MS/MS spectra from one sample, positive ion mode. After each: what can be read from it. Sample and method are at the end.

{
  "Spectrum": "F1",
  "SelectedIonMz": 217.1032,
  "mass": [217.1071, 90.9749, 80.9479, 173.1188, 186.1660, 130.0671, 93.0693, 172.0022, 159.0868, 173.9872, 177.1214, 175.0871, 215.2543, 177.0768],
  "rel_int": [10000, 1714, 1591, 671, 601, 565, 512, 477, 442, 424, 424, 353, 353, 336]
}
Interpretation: Reads as inorganic or metal-containing ion. A better scan would help confirm this. It comes off at 9.9 min.

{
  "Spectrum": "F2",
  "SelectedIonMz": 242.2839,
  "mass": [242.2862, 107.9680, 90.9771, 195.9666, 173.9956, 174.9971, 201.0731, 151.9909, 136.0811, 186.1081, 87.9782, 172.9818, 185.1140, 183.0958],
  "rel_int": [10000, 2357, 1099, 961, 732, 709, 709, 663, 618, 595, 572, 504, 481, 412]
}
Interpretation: Best ion formula, uncertain: C16H36N+. It comes off at 10.0 min.

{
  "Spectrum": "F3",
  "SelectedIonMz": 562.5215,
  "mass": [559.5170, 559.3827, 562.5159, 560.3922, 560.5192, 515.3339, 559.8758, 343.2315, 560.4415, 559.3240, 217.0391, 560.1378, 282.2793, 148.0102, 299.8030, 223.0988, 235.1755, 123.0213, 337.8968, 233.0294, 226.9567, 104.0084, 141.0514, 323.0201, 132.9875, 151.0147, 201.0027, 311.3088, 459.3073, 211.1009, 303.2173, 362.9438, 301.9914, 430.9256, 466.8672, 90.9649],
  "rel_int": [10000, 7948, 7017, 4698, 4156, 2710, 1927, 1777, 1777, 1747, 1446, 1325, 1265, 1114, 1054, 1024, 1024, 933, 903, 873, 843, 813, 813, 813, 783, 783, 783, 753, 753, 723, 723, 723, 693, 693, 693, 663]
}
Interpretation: Best ion formula, uncertain: C36H68NO3+. A better scan would help confirm this. Some main peaks are unassigned, so the spectrum may be mixed. It comes off at 10.0 min.

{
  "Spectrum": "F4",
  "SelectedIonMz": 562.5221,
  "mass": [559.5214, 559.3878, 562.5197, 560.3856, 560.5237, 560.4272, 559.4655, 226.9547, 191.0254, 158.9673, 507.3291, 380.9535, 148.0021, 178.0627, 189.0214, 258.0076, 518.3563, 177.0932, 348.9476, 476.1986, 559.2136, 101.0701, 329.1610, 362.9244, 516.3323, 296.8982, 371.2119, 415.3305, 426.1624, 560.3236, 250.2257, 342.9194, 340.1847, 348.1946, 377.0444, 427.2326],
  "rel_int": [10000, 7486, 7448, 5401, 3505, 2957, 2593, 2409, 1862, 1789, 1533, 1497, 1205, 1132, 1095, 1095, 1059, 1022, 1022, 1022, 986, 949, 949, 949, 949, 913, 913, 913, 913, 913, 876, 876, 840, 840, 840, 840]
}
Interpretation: Best ion formula, uncertain: C36H68NO3+. A better scan would help confirm this. Some main peaks are unassigned, so the spectrum may be mixed. It comes off at 10.0 min.

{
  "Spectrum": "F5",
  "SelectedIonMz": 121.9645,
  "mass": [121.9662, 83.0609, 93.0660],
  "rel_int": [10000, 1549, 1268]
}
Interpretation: Reads as inorganic or metal-containing ion. A better scan would help confirm this. It comes off at 10.1 min.

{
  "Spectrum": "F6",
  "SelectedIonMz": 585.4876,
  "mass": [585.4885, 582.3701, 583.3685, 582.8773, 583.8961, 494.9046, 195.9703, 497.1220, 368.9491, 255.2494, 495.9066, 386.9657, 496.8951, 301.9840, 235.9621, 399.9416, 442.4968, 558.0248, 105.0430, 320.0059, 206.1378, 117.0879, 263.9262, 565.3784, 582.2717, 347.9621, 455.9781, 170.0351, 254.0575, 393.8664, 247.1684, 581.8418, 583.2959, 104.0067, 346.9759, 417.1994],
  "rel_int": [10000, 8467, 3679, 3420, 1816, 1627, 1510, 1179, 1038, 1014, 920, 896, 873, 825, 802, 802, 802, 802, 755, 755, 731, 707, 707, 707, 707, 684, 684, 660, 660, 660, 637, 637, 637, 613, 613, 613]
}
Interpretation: Best ion formula, uncertain: C36H66NaO4+. A better scan would help confirm this. Some main peaks are unassigned, so the spectrum may be mixed. It comes off at 10.1 min.

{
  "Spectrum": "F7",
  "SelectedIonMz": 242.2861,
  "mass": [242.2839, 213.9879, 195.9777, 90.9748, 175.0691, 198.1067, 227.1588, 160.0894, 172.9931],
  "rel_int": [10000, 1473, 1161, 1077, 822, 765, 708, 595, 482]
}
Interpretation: Best ion formula, uncertain: C16H36N+. A better scan would help confirm this. It comes off at 10.1 min.

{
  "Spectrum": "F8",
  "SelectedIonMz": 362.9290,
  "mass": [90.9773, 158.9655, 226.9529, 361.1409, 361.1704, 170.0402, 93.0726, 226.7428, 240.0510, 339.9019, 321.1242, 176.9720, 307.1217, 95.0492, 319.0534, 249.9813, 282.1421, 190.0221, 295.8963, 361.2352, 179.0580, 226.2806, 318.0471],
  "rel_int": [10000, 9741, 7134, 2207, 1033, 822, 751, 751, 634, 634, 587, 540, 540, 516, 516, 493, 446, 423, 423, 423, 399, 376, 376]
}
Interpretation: Reads as inorganic or metal-containing ion. It comes off at 10.2 min.

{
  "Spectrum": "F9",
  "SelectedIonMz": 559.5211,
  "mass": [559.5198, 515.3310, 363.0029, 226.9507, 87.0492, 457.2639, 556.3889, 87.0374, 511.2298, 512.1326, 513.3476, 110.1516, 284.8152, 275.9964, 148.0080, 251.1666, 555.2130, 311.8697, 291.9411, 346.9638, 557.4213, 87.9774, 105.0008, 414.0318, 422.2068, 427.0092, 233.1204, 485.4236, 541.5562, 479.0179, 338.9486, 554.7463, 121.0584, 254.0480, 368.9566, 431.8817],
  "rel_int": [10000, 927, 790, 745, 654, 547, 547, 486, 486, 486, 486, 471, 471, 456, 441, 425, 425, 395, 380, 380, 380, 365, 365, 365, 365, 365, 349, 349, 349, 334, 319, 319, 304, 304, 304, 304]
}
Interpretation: Best ion formula, uncertain: C34H68N2NaO2+. Another ion of the same compound would help confirm this. It comes off at 10.3 min.

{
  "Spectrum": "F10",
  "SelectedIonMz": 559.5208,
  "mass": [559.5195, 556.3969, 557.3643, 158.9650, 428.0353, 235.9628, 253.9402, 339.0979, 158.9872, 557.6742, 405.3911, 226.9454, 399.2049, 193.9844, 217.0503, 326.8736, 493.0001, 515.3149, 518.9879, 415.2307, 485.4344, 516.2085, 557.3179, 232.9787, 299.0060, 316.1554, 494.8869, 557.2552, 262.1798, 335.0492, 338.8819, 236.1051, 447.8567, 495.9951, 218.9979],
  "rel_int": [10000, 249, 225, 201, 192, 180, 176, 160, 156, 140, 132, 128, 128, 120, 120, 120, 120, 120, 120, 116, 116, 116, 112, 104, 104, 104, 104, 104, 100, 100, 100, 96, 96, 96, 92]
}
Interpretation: Best ion formula, uncertain: C34H68N2NaO2+. Another ion of the same compound would help confirm this. It comes off at 10.3 min.

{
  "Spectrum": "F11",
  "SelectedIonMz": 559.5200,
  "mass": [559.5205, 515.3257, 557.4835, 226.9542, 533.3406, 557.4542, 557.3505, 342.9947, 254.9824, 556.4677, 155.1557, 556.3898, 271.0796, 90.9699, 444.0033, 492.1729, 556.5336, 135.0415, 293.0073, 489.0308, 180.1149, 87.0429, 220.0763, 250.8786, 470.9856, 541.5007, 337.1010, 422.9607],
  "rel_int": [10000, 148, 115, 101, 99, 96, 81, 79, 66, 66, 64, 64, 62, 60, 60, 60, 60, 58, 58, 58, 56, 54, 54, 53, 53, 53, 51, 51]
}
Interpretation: Best ion formula, uncertain: C34H68N2NaO2+. Another ion of the same compound would help confirm this. It comes off at 10.3 min.

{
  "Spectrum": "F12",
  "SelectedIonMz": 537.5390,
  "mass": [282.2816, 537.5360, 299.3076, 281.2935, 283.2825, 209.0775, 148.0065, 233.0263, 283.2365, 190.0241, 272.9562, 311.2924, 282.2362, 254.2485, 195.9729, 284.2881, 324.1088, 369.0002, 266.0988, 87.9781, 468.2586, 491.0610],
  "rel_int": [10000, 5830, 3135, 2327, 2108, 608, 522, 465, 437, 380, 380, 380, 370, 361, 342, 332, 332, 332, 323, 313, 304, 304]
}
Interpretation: Fragment formulas: 299.3076 C18H39N2O+, 283.2365 C16H31N2O2+, 282.2816 C18H36NO+, 281.2935 C18H37N2+. Tentatively N-[2-(hexadecanoylamino)ethyl]hexadecanamide, CCCCCCCCCCCCCCCC(=O)NCCNC(=O)CCCCCCCCCCCCCCC or a related isomer (C34H68N2O2, [M+H]+). Likely class: Fatty Acyls. It comes off at 10.3 min.
Structure candidates for C34H68N2O2 [M+H]+, most likely first: 0.64 N-[2-(hexadecanoylamino)ethyl]hexadecanamide, CCCCCCCCCCCCCCCC(=O)NCCNC(=O)CCCCCCCCCCCCCCC | 0.36 not listed

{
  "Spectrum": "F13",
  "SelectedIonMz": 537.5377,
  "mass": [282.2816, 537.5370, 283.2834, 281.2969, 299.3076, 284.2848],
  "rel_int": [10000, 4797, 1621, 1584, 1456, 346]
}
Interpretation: Ion formula C34H69N2O2+; adduct and structure open. A better scan would help confirm this. It comes off at 10.4 min.

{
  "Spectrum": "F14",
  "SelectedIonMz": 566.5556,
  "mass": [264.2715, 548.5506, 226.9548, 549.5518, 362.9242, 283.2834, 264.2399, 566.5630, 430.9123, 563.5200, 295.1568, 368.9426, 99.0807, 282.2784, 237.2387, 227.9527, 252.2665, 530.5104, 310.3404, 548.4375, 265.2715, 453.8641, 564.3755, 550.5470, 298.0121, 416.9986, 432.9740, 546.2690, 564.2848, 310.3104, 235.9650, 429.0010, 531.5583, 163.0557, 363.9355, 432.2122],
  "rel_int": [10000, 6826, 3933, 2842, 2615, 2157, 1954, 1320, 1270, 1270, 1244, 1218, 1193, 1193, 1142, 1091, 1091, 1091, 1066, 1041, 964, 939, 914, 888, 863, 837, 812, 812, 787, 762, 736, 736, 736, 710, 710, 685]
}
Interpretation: Ion formula C36H72NO3+; adduct and structure open. A better scan would help confirm this. Some main peaks are unassigned, so the spectrum may be mixed. It comes off at 10.4 min.

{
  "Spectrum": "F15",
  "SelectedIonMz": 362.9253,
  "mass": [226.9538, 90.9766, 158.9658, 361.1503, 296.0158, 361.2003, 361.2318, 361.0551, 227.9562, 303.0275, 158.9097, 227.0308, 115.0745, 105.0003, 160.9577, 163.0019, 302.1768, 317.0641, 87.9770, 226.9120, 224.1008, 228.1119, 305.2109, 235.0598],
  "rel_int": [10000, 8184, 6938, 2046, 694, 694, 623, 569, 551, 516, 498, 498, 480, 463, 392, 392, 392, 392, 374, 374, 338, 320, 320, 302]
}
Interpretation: Reads as inorganic or metal-containing ion. It comes off at 10.4 min.

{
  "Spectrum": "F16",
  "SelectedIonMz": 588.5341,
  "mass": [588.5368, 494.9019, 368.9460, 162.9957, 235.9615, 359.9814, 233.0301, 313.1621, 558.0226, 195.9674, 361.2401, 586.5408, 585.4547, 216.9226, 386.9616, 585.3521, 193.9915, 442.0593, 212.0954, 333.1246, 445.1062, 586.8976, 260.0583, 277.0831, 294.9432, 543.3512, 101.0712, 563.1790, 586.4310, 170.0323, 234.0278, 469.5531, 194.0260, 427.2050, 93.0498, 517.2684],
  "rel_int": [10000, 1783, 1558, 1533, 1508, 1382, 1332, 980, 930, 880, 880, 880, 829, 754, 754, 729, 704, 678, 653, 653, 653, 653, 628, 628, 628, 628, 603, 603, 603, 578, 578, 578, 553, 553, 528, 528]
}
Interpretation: Best ion formula, uncertain: C38H70NO3+. A better scan would help confirm this. It comes off at 10.5 min.

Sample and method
Species: Homo sapiens
Acquired on: impact
Material: feces
Clinical group: healthy
Method: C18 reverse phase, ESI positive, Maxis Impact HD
Time: day 12
Extract: ethanol-water (9:1)
Project: Malawi Legume Study
